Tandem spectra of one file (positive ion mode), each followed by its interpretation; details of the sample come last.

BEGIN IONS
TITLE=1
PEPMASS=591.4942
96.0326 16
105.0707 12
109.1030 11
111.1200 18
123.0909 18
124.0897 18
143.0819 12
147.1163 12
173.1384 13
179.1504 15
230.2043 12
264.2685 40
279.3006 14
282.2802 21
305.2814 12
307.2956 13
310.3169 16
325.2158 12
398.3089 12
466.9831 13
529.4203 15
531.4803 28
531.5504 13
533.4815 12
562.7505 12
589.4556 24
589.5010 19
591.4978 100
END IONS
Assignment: Fragments with one fitting formula: 173.1384 C7H17N4O+, 123.0909 C7H11N2+, 105.0707 C8H9+. Retention 10.7 min.

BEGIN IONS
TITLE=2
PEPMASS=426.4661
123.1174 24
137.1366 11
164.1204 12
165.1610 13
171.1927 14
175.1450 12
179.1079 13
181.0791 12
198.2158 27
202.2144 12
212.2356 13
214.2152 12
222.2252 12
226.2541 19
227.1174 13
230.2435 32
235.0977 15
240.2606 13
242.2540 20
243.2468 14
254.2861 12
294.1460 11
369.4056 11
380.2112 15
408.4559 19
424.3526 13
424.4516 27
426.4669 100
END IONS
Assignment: Tentative composition C28H60NO+. A better scan would help confirm this. Much of the strong signal is not assigned to this ion. Retention 10.7 min.

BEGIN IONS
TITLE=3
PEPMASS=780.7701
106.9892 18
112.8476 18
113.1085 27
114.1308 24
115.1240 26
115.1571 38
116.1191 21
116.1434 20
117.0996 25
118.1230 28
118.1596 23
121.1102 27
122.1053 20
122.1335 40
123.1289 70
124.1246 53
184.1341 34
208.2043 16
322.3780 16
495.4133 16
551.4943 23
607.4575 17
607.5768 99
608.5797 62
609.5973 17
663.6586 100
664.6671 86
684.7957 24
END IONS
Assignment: Fragments with one fitting formula: 118.1230 C6H16NO+, 116.1434 C7H18N+, 116.1191 C5H14N3+. Retention 11.1 min.

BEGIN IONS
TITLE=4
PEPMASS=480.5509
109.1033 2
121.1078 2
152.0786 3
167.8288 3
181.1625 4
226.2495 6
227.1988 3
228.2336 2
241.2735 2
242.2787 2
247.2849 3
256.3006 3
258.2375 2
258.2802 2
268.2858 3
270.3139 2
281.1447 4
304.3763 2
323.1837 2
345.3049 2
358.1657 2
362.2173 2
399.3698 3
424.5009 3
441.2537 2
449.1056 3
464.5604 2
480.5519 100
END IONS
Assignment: Tentative composition C33H70N+. A better scan would help confirm this. Retention 11.4 min.

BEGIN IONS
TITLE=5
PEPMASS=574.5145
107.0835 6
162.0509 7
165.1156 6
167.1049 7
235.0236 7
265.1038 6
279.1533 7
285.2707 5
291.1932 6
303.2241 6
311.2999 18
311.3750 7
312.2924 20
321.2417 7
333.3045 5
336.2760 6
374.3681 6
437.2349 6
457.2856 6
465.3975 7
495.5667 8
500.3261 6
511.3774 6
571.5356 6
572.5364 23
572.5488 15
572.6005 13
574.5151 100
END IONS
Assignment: Ion formula C35H69NNaO3+; adduct and structure open. This ion alone may not settle the call. Retention 11.5 min.

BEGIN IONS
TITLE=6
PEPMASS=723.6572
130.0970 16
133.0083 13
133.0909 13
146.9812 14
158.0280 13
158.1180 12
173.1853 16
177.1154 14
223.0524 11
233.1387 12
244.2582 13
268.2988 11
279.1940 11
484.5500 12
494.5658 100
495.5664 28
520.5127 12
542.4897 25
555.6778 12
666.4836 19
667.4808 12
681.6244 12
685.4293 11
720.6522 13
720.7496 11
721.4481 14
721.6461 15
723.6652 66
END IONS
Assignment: Fragments with one fitting formula: 158.1180 C8H16NO2+, 130.0970 C5H12N3O+. Retention 11.6 min.

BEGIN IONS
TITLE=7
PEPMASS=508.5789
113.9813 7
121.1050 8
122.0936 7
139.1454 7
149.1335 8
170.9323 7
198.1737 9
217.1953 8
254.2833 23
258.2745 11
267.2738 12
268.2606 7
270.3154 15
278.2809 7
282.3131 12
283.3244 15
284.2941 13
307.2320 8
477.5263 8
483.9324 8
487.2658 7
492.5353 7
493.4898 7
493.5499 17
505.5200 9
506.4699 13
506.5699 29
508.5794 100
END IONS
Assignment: Tentative composition C35H74N+. A better scan would help confirm this. Retention 11.8 min.

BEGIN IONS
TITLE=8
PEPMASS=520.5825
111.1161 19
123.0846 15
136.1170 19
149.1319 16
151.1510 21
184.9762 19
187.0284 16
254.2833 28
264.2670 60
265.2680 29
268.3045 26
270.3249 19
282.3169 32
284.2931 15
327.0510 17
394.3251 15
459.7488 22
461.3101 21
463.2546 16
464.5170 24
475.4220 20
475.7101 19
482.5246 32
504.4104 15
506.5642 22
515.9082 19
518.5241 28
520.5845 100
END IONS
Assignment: Precursor loses C4H8 to 464.5170. Fragments with one fitting formula: 149.1319 C11H17+, 111.1161 C8H15+. Retention 12.0 min.

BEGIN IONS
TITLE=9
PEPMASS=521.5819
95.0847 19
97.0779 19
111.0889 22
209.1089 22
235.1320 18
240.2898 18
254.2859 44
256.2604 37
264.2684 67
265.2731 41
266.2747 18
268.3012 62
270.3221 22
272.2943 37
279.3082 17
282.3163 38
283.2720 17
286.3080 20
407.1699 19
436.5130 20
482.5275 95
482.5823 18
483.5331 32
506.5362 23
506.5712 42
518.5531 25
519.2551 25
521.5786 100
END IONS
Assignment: Fragments with one fitting formula: 95.0847 C7H11+. Retention 12.1 min.

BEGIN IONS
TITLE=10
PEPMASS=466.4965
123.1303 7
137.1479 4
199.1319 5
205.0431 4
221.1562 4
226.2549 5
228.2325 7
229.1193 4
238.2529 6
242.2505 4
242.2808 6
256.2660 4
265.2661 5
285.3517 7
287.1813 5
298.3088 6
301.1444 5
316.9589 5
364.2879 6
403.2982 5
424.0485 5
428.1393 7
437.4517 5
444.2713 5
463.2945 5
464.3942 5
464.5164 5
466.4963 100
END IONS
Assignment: Tentative composition C31H64NO+. A better scan would help confirm this. Retention 12.4 min.

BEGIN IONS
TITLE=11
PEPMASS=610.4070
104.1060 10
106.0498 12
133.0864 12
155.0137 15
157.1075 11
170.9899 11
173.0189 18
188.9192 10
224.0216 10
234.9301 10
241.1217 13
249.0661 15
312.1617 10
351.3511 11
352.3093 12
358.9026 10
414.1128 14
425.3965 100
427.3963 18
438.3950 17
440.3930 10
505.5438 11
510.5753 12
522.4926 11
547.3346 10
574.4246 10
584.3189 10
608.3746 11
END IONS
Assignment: Fragment formulas: 438.3950 C27H52NO3+, 425.3965 C27H53O3+, 249.0661 C13H14O3P+. Likely formula C30H60NO9P ([M+H]+, ion C30H61NO9P+). Likely class: Glycerophospholipids. Retention 13.2 min.

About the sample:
Source given for the study: Pseudomonas aeruginosa group
MS platform: maXis
Run details: material: sputum culture in artificial CF medium; setting: pH 6; health: cystic fibrosis
Title: WinCF pH Experiments
Accession: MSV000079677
